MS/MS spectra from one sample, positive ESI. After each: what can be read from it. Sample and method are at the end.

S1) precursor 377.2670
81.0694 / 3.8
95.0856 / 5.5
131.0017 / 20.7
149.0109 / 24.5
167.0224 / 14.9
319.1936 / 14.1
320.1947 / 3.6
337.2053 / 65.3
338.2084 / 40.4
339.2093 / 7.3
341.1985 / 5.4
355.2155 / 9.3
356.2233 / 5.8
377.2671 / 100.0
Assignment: Ion formula probably C21H38NaO4+. This ion alone may not settle the call. Some main peaks are unassigned, so the spectrum may be mixed. It comes off at 7.7 min.

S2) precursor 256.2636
88.0760 / 8.9 C4H10NO+
102.0915 / 12.4 C5H12NO+
116.1040 / 2.1
130.1226 / 2.4 C7H16NO+
256.2636 / 100.0 C16H34NO+ (precursor)
Assignment: Likely Palmitamide, CCCCCCCCCCCCCCCC(N)=O or a close isomer (C16H33NO, [M+H]+). Class: Fatty Acyls. Confidence 0.77. It comes off at 7.8 min.
Ranked candidates for C16H33NO [M+H]+: Palmitamide, CCCCCCCCCCCCCCCC(N)=O: 0.77; none of these: 0.23

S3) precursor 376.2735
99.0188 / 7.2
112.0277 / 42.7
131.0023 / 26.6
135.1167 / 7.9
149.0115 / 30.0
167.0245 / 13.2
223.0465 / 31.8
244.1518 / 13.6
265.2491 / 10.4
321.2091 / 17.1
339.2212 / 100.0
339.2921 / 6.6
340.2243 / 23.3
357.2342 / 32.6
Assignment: Fragments with one fitting formula: 135.1167 C10H15+, 99.0188 C3H3N2O2+. It comes off at 8.0 min.

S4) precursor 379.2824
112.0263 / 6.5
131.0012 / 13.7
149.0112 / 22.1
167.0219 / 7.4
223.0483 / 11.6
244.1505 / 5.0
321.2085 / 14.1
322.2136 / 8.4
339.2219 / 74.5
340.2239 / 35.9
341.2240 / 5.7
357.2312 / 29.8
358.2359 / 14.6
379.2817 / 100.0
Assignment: Composition C21H40NaO4+; not identified further. This ion alone may not settle the call. Some main peaks are unassigned, so the spectrum may be mixed. It comes off at 8.1 min.

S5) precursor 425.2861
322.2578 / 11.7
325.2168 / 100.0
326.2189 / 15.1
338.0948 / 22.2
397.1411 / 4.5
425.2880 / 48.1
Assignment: Ion formula probably C22H42NaO6+. This ion alone may not settle the call. It comes off at 8.2 min.

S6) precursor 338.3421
83.0853 / 60.6 C6H11+
95.0851 / 43.1 C7H11+
97.1003 / 69.0 C7H13+
100.0755 / 46.4 C5H10NO+
107.0849 / 48.4 C8H11+
111.0801 / 48.5 C7H11O+
114.0904 / 60.4 C6H12NO+
121.1016 / 55.9 C9H13+
135.1159 / 79.7 C10H15+
139.1113 / 45.4 C9H15O+
149.1317 / 65.8 C11H17+
303.3044 / 57.4 C22H39+
321.3166 / 46.6
338.3413 / 100.0 C22H44NO+ (precursor)
Assignment: Likely formula C22H43NO ([M+H]+, ion C22H44NO+). Class: Fatty Acyls. Confidence 0.97. It comes off at 9.2 min.

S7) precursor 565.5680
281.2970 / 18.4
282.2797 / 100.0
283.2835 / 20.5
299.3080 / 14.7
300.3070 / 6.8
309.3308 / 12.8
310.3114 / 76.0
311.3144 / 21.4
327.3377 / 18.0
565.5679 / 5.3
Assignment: Ion formula probably C36H73N2O2+. This spectrum alone may not be enough to confirm it. It comes off at 9.5 min.

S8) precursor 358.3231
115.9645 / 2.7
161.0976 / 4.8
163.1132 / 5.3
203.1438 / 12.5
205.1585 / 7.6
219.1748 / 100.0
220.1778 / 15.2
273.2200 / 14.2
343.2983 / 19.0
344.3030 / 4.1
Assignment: Ranked ion formulas (unconfirmed): C22H45ClN+ (score 0.08, explains 57%). It comes off at 10.4 min.

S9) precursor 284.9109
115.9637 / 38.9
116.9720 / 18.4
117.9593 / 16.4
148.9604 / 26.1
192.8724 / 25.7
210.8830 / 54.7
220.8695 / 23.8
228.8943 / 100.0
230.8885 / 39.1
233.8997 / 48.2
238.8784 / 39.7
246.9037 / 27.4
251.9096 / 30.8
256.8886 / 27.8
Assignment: Likely inorganic or metal-containing ion. Confidence 0.80. It comes off at 10.6 min.

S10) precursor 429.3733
137.0987 / 5.2
149.0963 / 9.0 C10H13O+
151.0753 / 6.5 C9H11O2+
163.1130 / 7.5
164.0824 / 18.3 C10H12O2+•
165.0895 / 100.0 C10H13O2+
166.0941 / 13.9
177.0897 / 11.9 C11H13O2+
187.1111 / 7.7 C13H15O+
191.1067 / 7.3 C12H15O2+
205.1188 / 10.6
427.2989 / 5.3
Assignment: Likely formula C29H48O2 ([M+H]+, ion C29H49O2+). Class: Prenol lipids. This scan alone may not settle the call. Confidence 0.73. It comes off at 10.6 min.
Ranked candidates for C29H48O2 [M+H]+: CC(=CCCC(C)CCCC1(C)CCc2c(C)c(O)c(C)c(C)c2O1)CCCC(C)C: 0.32; Cc1c(C)c2c(c(C)c1O)CCC(C)(CCCC(C)CCCC(C)CCC1CC1C)O2: 0.03; none of these: 0.65

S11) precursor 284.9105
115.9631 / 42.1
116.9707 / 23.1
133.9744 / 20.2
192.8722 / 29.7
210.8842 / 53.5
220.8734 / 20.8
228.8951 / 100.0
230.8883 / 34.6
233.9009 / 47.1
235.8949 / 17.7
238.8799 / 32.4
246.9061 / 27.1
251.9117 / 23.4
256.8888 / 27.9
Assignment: Likely inorganic or metal-containing ion. Confidence 0.80. It comes off at 11.0 min.

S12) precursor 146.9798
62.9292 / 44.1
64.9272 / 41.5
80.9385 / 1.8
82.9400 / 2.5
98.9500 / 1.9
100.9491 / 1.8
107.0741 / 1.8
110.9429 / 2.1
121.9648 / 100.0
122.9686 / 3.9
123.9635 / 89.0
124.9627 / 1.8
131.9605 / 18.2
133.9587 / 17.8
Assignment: Likely inorganic or metal-containing ion. Confidence 0.80. It comes off at 12.1 min.

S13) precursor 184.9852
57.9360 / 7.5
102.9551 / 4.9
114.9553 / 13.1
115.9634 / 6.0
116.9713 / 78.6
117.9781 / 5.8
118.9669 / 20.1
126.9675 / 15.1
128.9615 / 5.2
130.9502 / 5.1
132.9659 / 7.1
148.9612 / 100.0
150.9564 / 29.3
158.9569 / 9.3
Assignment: Likely inorganic or metal-containing ion. Confidence 0.80. It comes off at 12.2 min.

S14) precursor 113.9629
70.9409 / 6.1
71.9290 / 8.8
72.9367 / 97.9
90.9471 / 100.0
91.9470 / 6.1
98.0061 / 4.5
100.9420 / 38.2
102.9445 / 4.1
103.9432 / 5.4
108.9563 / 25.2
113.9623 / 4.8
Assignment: Likely inorganic or metal-containing ion. Confidence 0.80. It comes off at 12.3 min.

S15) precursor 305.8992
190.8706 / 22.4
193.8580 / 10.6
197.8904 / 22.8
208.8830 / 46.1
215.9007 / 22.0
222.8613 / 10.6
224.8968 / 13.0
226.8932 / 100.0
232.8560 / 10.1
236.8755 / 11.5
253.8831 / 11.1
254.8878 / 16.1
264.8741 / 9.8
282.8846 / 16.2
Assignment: Likely inorganic or metal-containing ion. Confidence 0.80. It comes off at 12.3 min.

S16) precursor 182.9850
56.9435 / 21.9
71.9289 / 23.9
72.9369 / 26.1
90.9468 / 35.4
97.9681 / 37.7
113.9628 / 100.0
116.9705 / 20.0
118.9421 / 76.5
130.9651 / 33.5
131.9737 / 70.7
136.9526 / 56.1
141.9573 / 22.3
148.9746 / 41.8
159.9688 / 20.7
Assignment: Likely inorganic or metal-containing ion. Confidence 0.80. It comes off at 12.3 min.

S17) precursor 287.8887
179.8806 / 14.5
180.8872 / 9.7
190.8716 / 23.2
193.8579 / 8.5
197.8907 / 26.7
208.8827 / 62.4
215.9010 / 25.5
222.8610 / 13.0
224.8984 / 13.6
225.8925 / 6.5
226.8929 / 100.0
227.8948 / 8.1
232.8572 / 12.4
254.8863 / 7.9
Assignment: Likely inorganic or metal-containing ion. Confidence 0.80. It comes off at 12.4 min.

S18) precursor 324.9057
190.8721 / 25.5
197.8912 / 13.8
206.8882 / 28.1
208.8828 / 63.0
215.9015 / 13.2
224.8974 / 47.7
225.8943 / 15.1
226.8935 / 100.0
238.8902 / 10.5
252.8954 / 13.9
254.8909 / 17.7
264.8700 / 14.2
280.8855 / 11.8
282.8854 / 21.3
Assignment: Likely inorganic or metal-containing ion. Confidence 0.80. It comes off at 12.4 min.

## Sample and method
Organism: Mus musculus
MS platform: impact
Method: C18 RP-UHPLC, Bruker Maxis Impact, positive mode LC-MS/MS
Keywords: GNPS, Metabolomics, mus musculus
